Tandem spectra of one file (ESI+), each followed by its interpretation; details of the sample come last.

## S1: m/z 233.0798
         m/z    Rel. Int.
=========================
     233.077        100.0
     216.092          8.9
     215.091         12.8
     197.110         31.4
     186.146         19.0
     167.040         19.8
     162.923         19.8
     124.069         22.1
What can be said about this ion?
Best ion formula, uncertain: C11H14NaO4+. Another ion of the same compound would help confirm this. Observed at 1.8 min.

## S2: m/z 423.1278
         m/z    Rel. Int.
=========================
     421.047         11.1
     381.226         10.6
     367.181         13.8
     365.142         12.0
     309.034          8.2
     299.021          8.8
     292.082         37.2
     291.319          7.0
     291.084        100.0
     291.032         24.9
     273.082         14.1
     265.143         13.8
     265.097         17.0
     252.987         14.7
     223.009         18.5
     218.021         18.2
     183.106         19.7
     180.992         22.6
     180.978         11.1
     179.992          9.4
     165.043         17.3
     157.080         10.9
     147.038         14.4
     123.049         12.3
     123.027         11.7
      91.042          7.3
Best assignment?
Likely formula C20H22O10 ([M+H]+, ion C20H23O10+). This scan alone may not settle the call. Observed at 1.8 min.
Structure candidates for C20H22O10 [M+H]+, most likely first: 0.13 OCC1OC(Oc2cc(O)c3c(c2)OC(c2ccc(O)c(O)c2)C(O)C3)C(O)C1O; 0.03 Oc1ccc(C2Oc3cc(OC4OCC(O)C(O)C4O)cc(O)c3CC2O)cc1O; 0.03 Oc1cc(O)c2c(c1)OC(c1ccc(O)c(O)c1)C(OC1OCC(O)C(O)C1O)C2; 0.81 something else
Peak assignments: 123.027 C3H7O5+; 223.009 C6H7O9+; 273.082 C8H17O10+; 291.084 C15H15O6+

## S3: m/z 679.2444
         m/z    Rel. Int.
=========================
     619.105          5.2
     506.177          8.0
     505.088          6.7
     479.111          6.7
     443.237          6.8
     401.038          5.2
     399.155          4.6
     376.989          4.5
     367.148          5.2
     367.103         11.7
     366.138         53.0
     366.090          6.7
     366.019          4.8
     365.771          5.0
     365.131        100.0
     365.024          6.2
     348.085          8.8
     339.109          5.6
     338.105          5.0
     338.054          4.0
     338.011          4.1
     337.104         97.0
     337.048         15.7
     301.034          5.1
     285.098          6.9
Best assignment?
Best ion formula, uncertain: C35H35N8O5S+. This scan alone may not settle the call. Observed at 1.7 min.
Structure candidates for C35H34N8O5S [M+H]+, most likely first: 0.19 [C-]#[N+]C(=Cc1cc2c(s1)-c1ccc(N(C)CCOC(=O)NCc3ccc(COc4nc(N)nc5nc[nH]c45)cc3)cc1C2(C)C)C(=O)OC; 0.06 COC(=O)C(C#N)=Cc1cc2c(s1)-c1ccc(N(C)CCOC(=O)NCc3ccc(COc4nc(N)nc5nc[nH]c45)cc3)cc1C2(C)C; 0.75 something else

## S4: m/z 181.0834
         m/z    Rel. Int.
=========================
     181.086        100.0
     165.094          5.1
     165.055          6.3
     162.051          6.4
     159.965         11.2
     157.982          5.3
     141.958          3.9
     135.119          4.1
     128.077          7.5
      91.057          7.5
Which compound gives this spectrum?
Best ion formula, uncertain: C10H13O3+. This scan alone may not settle the call. Observed at 1.7 min.

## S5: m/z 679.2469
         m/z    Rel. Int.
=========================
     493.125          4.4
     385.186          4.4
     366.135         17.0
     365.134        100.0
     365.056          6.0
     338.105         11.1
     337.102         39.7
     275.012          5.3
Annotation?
Best ion formula, uncertain: C35H35N8O5S+. This scan alone may not settle the call. Observed at 1.7 min.
Structure candidates for C35H34N8O5S [M+H]+, most likely first: 0.19 [C-]#[N+]C(=Cc1cc2c(s1)-c1ccc(N(C)CCOC(=O)NCc3ccc(COc4nc(N)nc5nc[nH]c45)cc3)cc1C2(C)C)C(=O)OC; 0.09 COC(=O)C(C#N)=Cc1cc2c(s1)-c1ccc(N(C)CCOC(=O)NCc3ccc(COc4nc(N)nc5nc[nH]c45)cc3)cc1C2(C)C; 0.72 something else

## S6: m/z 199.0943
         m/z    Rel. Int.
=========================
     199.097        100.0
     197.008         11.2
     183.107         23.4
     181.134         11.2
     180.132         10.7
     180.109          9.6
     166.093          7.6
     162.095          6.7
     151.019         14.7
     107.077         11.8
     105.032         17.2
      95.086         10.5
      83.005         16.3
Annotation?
Best ion formula, uncertain: C10H15O4+. This scan alone may not settle the call. Observed at 1.9 min.

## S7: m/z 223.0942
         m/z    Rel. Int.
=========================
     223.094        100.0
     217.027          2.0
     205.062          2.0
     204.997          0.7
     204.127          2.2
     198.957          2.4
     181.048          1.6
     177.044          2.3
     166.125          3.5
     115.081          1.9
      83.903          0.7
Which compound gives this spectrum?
Best ion formula, uncertain: C10H16NaO4+. This scan alone may not settle the call. Observed at 1.9 min.

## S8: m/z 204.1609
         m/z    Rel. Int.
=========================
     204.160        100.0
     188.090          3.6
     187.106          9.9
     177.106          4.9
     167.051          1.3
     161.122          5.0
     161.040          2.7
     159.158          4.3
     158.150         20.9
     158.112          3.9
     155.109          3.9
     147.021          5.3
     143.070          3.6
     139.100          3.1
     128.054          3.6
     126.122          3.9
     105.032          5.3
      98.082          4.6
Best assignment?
Composition C10H22NO3+; not identified further. This scan alone may not settle the call. Observed at 1.8 min.

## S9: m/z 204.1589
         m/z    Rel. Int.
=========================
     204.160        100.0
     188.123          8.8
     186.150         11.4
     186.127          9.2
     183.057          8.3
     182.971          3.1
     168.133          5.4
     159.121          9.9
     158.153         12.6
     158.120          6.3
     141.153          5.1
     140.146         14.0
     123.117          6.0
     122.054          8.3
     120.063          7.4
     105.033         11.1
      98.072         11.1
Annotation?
Best ion formula, uncertain: C10H22NO3+. Observed at 1.8 min.

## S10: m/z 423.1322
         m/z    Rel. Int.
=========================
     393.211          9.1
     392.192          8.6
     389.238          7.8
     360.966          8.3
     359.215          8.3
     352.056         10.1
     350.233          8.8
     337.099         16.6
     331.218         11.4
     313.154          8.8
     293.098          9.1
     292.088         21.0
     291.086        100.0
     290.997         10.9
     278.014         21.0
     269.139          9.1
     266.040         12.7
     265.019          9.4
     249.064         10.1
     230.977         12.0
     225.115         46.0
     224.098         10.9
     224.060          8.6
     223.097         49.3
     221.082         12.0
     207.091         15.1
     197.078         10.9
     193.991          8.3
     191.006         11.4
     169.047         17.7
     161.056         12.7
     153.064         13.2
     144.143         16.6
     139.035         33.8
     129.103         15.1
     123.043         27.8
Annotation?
Ranked ion formulas (unconfirmed): C18H23N4O6S+ 0.11. Observed at 1.8 min.

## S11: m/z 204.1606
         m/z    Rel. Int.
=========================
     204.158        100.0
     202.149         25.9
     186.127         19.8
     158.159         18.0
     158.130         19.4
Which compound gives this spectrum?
Composition C10H22NO3+; not identified further. This scan alone may not settle the call. Observed at 1.8 min.

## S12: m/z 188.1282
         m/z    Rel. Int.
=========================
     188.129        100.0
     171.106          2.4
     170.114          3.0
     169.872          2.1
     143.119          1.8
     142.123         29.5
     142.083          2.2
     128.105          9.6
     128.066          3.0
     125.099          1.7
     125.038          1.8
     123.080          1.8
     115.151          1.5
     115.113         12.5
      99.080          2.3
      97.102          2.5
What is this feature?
Likely formula C9H17NO3 ([M+H]+, ion C9H18NO3+). Observed at 1.9 min.
Structure candidates for C9H17NO3 [M+H]+, most likely first: 0.21 2-amino-4-oxononanoic acid, CCCCCC(=O)CC(N)C(=O)O; 0.79 something else
Peak assignments: 97.102 C7H13+; 99.080 C6H11O+; 115.113 C7H15O+; 123.080 C8H11O+; 142.123 C8H16NO+; 188.129 C9H18NO3+ (precursor)

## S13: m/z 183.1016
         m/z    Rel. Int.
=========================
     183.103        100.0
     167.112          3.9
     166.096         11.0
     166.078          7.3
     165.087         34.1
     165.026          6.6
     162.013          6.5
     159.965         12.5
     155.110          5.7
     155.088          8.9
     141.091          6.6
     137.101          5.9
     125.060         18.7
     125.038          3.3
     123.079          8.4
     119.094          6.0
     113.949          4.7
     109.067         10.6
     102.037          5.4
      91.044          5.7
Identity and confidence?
Composition C10H15O3+; not identified further. This scan alone may not settle the call. Observed at 1.9 min.

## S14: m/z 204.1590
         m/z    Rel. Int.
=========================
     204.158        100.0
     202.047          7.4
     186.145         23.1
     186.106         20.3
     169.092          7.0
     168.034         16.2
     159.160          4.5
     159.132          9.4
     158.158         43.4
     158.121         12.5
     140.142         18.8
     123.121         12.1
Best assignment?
Likely formula C10H21NO3 ([M+H]+, ion C10H22NO3+). Observed at 1.8 min.

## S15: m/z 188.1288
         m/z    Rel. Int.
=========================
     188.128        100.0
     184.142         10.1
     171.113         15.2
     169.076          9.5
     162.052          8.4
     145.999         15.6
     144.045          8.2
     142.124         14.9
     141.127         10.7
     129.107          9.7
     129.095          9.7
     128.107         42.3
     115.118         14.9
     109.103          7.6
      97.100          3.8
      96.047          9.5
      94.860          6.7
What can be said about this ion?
Composition C9H18NO3+; not identified further. This scan alone may not settle the call. Observed at 1.9 min.

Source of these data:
Organism: Homo sapiens
Acquired on: maXis
Method: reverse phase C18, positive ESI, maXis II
Material: skin swab
Extract: 80% methanol
Clinical group: deceased
Treatment: decomposition of donor body outdoors
Data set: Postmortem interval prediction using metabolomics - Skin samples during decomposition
